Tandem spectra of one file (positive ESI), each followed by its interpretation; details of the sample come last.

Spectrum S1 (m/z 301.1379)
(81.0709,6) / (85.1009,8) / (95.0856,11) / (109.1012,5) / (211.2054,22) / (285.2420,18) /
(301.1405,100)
Best ion formula, uncertain: C16H22NaO4+. It comes off at 13.0 min.

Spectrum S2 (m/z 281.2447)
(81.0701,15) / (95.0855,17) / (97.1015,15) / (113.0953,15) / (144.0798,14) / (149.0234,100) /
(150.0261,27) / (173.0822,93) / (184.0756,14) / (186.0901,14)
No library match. Formula: undetermined. By mass alone: 81.0701 C6H9+. It comes off at 13.3 min.

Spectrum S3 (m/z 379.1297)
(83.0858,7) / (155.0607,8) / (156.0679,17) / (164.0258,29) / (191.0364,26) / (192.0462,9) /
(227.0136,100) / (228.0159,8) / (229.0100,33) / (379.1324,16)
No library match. Formula: undetermined. By mass alone: 83.0858 C6H11+. It comes off at 13.5 min.

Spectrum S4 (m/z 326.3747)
(186.2220,28) (C12H28N+ (loss of C10H20)) / (187.2242,4) / (326.3774,100) (C22H48N+ precursor)
[M]+ of C22H48N: Didecyl-dimethylammonium, CCCCCCCCCC[N+](C)(C)CCCCCCCCCC, or an isomer much like it. Class: Organonitrogen compounds. Confidence 0.96. It comes off at 14.0 min.
Structure candidates for C22H48N [M]+, most likely first: Didecyl-dimethylammonium, CCCCCCCCCC[N+](C)(C)CCCCCCCCCC: 96%; something else: 4%

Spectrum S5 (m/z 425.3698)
(70.0652,100) (C4H8N+) / (100.0759,5) (C5H10NO+) / (112.0757,78) (C6H10NO+) / (113.0789,5) / (129.1021,30) (C6H13N2O+) / (147.1124,15) (C6H15N2O2+) /
(348.3265,4) (C23H42NO+ (loss of C2H7NO2)) / (407.3628,90) (C25H47N2O2+ (loss of H2O)) / (408.3653,22) / (425.3731,30) (C25H49N2O3+ precursor)
Likely formula C25H48N2O3 ([M+H]+, ion C25H49N2O3+). Confidence 0.85. It comes off at 14.0 min.

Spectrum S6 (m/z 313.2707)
(71.0862,4) (C5H11+) / (81.0704,4) (C6H9+) / (85.1011,5) (C6H13+) / (95.0857,6) (C7H11+) / (109.1005,4) (C8H13+) / (123.1163,3) (C9H15+ (loss of C10H22O3)) /
(313.2725,100) (C19H37O3+ precursor)
Probably MG 16:0, C19H38O4, as [M+H-H2O]+. Confidence 0.76. It comes off at 14.4 min.

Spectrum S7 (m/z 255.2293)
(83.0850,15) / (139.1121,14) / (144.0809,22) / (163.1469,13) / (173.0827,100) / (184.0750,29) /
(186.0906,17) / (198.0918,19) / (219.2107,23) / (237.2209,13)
Best ion formula, uncertain: C16H31O2+. Some main peaks are unassigned, so the spectrum may be mixed. It comes off at 14.5 min.

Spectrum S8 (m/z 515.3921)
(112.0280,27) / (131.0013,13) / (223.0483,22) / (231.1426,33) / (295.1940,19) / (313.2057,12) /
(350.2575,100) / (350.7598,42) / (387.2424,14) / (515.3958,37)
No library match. Formula: undetermined. It comes off at 14.6 min.

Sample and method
Organism or sample type: Burkholderia
Instrument: impact
This injection: time: 48 h; extract: ethyl acetate; medium: LB
Project: Burkholderia trimethoprim LB
Tags: Burkholderia, Trimethoprim
